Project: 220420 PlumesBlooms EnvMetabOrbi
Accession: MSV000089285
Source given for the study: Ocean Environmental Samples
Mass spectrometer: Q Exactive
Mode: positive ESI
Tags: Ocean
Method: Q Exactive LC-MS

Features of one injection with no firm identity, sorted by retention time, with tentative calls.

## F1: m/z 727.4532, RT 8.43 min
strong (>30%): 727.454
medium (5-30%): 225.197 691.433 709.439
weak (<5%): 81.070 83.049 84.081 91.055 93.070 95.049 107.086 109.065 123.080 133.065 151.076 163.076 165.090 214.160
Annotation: Ion formula probably C41H63N2O9+.
Peak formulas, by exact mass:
81.070 C6H9+
83.049 C5H7O+
84.081 C5H10N+
91.055 C7H7+
93.070 C7H9+
95.049 C6H7O+
107.086 C8H11+
109.065 C7H9O+
123.080 C8H11O+
133.065 C9H9O+
151.076 C9H11O2+
163.076 C10H11O2+
225.197 C13H25N2O+
691.433 C41H59N2O7+ (2 H2O lost)
727.454 C41H63N2O9+ precursor

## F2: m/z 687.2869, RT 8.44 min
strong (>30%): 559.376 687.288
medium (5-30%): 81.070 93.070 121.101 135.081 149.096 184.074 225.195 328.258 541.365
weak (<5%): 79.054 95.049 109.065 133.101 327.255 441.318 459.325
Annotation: Small ions: 149.096 C10H13O+, 135.081 C9H11O+, 133.101 C10H13+, 121.101 C9H13+, 109.065 C7H9O+, 95.049 C6H7O+, 93.070 C7H9+, 81.070 C6H9+, 79.054 C6H7+.

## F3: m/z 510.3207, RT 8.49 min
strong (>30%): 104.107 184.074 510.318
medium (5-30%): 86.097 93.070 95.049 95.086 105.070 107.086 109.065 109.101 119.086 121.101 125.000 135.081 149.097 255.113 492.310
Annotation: Tentative formulas, best first: C31H44NO5+ 0.62; C24H49NO8P+ 0.30. Under C31H44NO5+: assigned ions: 492.310 C31H42NO4+, 149.097 C10H13O+, 135.081 C9H11O+, 121.101 C9H13+, 119.086 C9H11+, 109.101 C8H13+, 109.065 C7H9O+, 107.086 C8H11+, 105.070 C8H9+, 104.107 C5H14NO+, 95.086 C7H11+, 95.049 C6H7O+, 93.070 C7H9+, 86.097 C5H12N+. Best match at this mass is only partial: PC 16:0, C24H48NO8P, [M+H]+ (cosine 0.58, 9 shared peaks).

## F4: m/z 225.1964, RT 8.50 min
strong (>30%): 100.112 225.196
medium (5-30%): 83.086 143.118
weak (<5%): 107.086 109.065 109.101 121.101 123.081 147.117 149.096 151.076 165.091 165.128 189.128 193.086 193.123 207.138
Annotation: [M+H]+ of C13H24N2O, probably Dicyclohexylurea, O=C(NC1CCCCC1)NC1CCCCC1. Class: Organic carbonic acids and derivatives.
Chance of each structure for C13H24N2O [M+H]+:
Dicyclohexylurea, O=C(NC1CCCCC1)NC1CCCCC1 (0.71)
not listed (0.29)
Peak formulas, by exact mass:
83.086 C6H11+ (piece *C1CCCCC1)
100.112 C6H14N+ (piece *NC1CCCCC1)
107.086 C8H11+ (C5H14N2O lost)
109.065 C7H9O+ (C6H16N2 lost)
109.101 C8H13+ (C5H12N2O lost)
121.101 C9H13+ (C4H12N2O lost)
123.081 C8H11O+ (C5H14N2 lost)
143.118 C7H15N2O+ (piece *NC(=O)NC1CCCCC1)
147.117 C11H15+ (C2H10N2O lost)
165.128 C11H17O+ (C2H8N2 lost)
225.196 C13H25N2O+ precursor

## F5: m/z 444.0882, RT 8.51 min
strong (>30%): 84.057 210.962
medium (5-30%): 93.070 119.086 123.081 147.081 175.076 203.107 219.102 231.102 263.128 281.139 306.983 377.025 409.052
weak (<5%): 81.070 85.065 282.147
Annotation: Precursor loses H2O + NH3 to 409.052. Small ions: 123.081 C8H11O+, 119.086 C9H11+, 93.070 C7H9+. Tentative formulas, best first: C19H23ClNO7S+ 0.42.

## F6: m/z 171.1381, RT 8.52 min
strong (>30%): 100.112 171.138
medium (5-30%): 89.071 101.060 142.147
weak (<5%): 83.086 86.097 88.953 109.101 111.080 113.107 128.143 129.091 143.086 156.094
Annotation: C10H19O2+; most likely C10H18O2 as [M+H]+. No structure assigned.

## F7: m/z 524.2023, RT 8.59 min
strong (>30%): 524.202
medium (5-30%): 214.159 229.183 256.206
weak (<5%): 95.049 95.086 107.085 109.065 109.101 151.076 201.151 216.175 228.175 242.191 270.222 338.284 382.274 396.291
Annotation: Tentative formulas, best first: C27H30N3O8+ 0.10.

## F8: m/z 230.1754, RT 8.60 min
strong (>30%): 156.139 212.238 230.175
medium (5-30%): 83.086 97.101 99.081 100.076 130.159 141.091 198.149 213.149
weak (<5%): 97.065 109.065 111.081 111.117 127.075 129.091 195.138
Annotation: The ion is C12H24NO3+.
Peak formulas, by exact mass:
83.086 C6H11+ (C6H13NO3 lost)
97.101 C7H13+ (C5H11NO3 lost)
99.081 C6H11O+ (C6H13NO2 lost)
141.091 C8H13O2+ (C4H11NO lost)
156.139 C9H18NO+ (C3H6O2 lost)
198.149 C11H20NO2+ (CH4O lost)
213.149 C12H21O3+ (NH3 lost)
230.175 C12H24NO3+ precursor

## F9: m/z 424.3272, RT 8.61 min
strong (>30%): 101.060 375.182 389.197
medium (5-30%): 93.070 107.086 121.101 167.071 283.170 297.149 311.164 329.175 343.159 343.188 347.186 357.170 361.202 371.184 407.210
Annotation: Ion formula probably C21H46NO7+. The call may need more than this one scan.
Chance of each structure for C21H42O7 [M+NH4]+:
C=CCOCC(C)OCC(C)OCC(C)OCC(C)OCC(C)OCC(C)O (0.26)
not listed (0.74)
Peak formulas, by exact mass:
93.070 C7H9+
101.060 C5H9O2+
107.086 C8H11+
121.101 C9H13+
167.071 C9H11O3+

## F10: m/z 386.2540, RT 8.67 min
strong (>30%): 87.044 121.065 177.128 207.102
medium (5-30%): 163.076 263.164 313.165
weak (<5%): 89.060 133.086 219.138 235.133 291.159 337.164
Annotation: [M+NH4]+ of C20H32O6, probably Cc1cc(CCC(=O)OCCOCCOCCO)cc(C(C)(C)C)c1O.
Chance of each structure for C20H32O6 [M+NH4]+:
Cc1cc(CCC(=O)OCCOCCOCCO)cc(C(C)(C)C)c1O (0.80)
not listed (0.20)
Peak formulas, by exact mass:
87.044 C4H7O2+
121.065 C8H9O+
163.076 C10H11O2+
177.128 C12H17O+ (piece *Cc1cc(C)c(O)c(C(C)(C)C)c1)
207.102 C12H15O3+ (C8H21NO3 lost)
313.165 C16H25O6+ (piece *c1cc(CCC(=O)OCCOCCOCCO)cc(C)c1O)

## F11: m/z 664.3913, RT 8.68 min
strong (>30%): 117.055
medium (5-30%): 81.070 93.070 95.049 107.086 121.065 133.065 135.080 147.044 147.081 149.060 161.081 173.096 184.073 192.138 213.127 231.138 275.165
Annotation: Ion formula probably C32H58NO13+.
Peak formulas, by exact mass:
81.070 C6H9+
93.070 C7H9+
95.049 C6H7O+
107.086 C8H11+
117.055 C5H9O3+
121.065 C8H9O+
133.065 C9H9O+
135.080 C9H11O+
147.044 C9H7O2+
147.081 C10H11O+
149.060 C9H9O2+
161.081 C7H13O4+
173.096 C12H13O+
192.138 C12H18NO+
213.127 C15H17O+
231.138 C15H19O2+
275.165 C17H23O3+

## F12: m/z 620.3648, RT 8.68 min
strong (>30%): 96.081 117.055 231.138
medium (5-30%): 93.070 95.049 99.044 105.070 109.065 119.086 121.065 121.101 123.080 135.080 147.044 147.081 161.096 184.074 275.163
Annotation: The ion is C30H54NO12+. A better scan would help confirm this.
Peak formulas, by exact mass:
93.070 C7H9+
95.049 C6H7O+
99.044 C5H7O2+
105.070 C8H9+
109.065 C7H9O+
117.055 C5H9O3+
119.086 C9H11+
121.065 C8H9O+
121.101 C9H13+
123.080 C8H11O+
135.080 C9H11O+
147.044 C9H7O2+
147.081 C10H11O+
161.096 C11H13O+
184.074 C9H12O4+•
231.138 C15H19O2+

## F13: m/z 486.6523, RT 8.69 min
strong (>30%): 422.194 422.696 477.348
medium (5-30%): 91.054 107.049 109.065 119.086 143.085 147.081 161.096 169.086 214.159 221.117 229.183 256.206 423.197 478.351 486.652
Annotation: Small ions: 169.086 C9H13O3+, 143.085 C11H11+, 119.086 C9H11+, 109.065 C7H9O+, 107.049 C7H7O+, 91.054 C7H7+.

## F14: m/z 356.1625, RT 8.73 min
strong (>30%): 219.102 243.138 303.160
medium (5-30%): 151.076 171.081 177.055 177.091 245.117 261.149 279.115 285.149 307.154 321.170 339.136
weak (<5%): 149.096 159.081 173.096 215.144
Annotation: Ion formula probably C18H27ClNO4+.
Peak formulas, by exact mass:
149.096 C10H13O+
151.076 C9H11O2+
159.081 C11H11O+ (C7H16ClNO3 lost)
171.081 C12H11O+ (C6H16ClNO3 lost)
173.096 C12H13O+ (C6H14ClNO3 lost)
177.055 C10H9O3+ (C8H18ClNO lost)
177.091 C11H13O2+ (C7H14ClNO2 lost)
215.144 C15H19O+ (C3H8ClNO3 lost)
219.102 C13H15O3+ (C5H12ClNO lost)
243.138 C16H19O2+ (C2H8ClNO2 lost)
245.117 C15H17O3+ (C3H10ClNO lost)
261.149 C16H21O3+ (C2H6ClNO lost)
279.115 C16H20ClO2+ (C2H7NO2 lost)
339.136 C18H24ClO4+ (NH3 lost)

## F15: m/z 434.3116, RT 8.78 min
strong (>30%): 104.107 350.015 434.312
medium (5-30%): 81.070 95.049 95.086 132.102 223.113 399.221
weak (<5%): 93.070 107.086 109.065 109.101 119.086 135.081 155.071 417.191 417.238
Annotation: Ion formula probably C22H44NO7+.
Peak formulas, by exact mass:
81.070 C6H9+
93.070 C7H9+
95.049 C6H7O+
95.086 C7H11+
104.107 C5H14NO+
107.086 C8H11+
109.065 C7H9O+
109.101 C8H13+
119.086 C9H11+
132.102 C6H14NO2+
135.081 C9H11O+
155.071 C8H11O3+
223.113 C16H15O+
434.312 C22H44NO7+ precursor

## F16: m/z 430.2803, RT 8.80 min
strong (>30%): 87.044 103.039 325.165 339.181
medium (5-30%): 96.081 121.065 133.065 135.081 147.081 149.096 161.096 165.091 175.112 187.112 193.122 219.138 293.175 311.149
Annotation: Ion formula probably C22H40NO7+.
Peak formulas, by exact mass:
87.044 C4H7O2+
103.039 C4H7O3+
121.065 C8H9O+
133.065 C9H9O+
135.081 C9H11O+
147.081 C10H11O+
149.096 C10H13O+
161.096 C11H13O+
165.091 C10H13O2+
175.112 C12H15O+
187.112 C13H15O+
193.122 C12H17O2+
219.138 C14H19O2+

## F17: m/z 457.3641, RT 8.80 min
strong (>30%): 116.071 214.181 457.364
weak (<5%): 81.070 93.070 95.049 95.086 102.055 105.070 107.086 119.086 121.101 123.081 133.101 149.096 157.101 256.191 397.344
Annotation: C25H49N2O5+; most likely C25H48N2O5 as [M+H]+. No structure assigned.
Peak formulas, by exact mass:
102.055 C4H8NO2+
116.071 C5H10NO2+
214.181 C12H24NO2+
256.191 C14H26NO3+
457.364 C25H49N2O5+ precursor

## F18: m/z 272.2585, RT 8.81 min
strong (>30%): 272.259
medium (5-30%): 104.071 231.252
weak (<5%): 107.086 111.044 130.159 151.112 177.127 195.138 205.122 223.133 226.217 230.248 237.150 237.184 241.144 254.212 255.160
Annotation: C16H34NO2+; most likely C16H33NO2 as [M+H]+. No structure assigned.

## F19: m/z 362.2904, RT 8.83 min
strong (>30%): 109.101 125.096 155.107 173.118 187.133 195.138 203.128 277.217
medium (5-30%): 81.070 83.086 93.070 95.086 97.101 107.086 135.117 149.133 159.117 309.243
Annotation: C19H40NO5+; most likely C19H36O5 as [M+NH4]+. No structure assigned.
Peak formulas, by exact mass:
81.070 C6H9+
83.086 C6H11+
93.070 C7H9+
95.086 C7H11+
97.101 C7H13+
107.086 C8H11+
109.101 C8H13+
125.096 C8H13O+
135.117 C10H15+
149.133 C11H17+
155.107 C9H15O2+
159.117 C12H15+
173.118 C9H17O3+ (C10H23NO2 lost)
187.133 C10H19O3+ (C9H21NO2 lost)
195.138 C12H19O2+ (C7H21NO3 lost)
203.128 C10H19O4+ (C9H21NO lost)
277.217 C18H29O2+ (CH11NO3 lost)
309.243 C19H33O3+ (2 H2O + NH3 lost)

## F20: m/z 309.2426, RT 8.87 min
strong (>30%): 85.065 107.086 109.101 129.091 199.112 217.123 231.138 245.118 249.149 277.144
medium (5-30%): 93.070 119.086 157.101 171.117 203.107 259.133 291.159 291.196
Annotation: C19H33O3+; most likely C19H32O3 as [M+H]+. No structure assigned.
Peak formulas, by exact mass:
85.065 C5H9O+
93.070 C7H9+
107.086 C8H11+
109.101 C8H13+
119.086 C9H11+ (C10H22O3 lost)
129.091 C7H13O2+ (C12H20O lost)
157.101 C12H13+ (C7H20O3 lost)

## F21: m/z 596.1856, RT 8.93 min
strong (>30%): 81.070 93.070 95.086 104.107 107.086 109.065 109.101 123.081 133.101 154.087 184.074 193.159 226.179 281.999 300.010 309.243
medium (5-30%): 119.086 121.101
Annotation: Small ions: 154.087 C8H12NO2+, 133.101 C10H13+, 123.081 C8H11O+, 121.101 C9H13+, 119.086 C9H11+, 109.101 C8H13+, 109.065 C7H9O+, 107.086 C8H11+, 104.107 C5H14NO+, 95.086 C7H11+, 93.070 C7H9+, 81.070 C6H9+.

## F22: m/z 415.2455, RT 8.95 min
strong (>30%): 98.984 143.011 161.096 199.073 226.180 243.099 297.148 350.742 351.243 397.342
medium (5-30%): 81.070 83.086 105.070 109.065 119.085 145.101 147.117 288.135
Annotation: Ion formula probably C18H40O8P+.
Peak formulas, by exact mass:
81.070 C6H9+
83.086 C6H11+
98.984 H4O4P+
105.070 C8H9+
109.065 C7H9O+
119.085 C9H11+
143.011 C2H8O5P+
145.101 C11H13+
147.117 C11H15+
161.096 C11H13O+
199.073 C6H16O5P+
243.099 C8H20O6P+ (C10H20O2 lost)

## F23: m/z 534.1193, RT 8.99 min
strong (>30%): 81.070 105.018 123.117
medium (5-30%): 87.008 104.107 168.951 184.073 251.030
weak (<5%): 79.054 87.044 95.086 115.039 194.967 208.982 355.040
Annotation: Small ions: 123.117 C9H15+, 105.018 C3H5O4+, 104.107 C5H14NO+, 87.008 C3H3O3+, 81.070 C6H9+.

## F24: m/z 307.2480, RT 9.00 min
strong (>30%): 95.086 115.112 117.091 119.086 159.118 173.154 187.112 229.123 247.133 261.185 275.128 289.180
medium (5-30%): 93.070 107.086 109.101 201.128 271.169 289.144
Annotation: C16H35O5+; most likely C16H34O5 as [M+H]+. No structure assigned. Much of the strong signal is not assigned to this ion.

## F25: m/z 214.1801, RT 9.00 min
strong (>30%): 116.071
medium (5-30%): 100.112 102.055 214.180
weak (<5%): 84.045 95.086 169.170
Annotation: Tentatively 1-heptan-2-ylpyrrolidine-2-carboxylic acid, CCCCCC(C)N1CCCC1C(=O)O (C12H23NO2, [M+H]+).
Chance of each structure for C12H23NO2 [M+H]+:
1-heptan-2-ylpyrrolidine-2-carboxylic acid, CCCCCC(C)N1CCCC1C(=O)O (0.53)
not listed (0.47)
Peak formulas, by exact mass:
84.045 C4H6NO+ (C8H18O lost)
100.112 C6H14N+ (C6H10O2 lost)
102.055 C4H8NO2+ (C8H16 lost)
116.071 C5H10NO2+ (C7H14 lost)
214.180 C12H24NO2+ precursor
